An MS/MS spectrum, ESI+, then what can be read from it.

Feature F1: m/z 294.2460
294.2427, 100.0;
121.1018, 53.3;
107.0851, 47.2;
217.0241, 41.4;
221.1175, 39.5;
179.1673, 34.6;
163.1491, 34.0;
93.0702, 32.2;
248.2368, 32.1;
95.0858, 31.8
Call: C18H32NO2+; most likely C18H31NO2 as [M+H]+. No structure assigned. Elutes at 2035 s.
Fragment ions: 93.0702: C7H9+ | 95.0858: C7H11+ (loss of C11H21NO2) | 107.0851: C8H11+ (loss of C10H21NO2) | 121.1018: C9H13+ (loss of C9H19NO2) | 163.1491: C12H19+ (loss of C6H13NO2) | 248.2368: C17H30N+ (loss of CH2O2) | 294.2427: precursor

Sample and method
Mass spectrometer: maXis
Preparation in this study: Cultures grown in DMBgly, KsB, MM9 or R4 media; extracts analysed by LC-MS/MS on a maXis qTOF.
Run type: medium control
Medium: MM9
Data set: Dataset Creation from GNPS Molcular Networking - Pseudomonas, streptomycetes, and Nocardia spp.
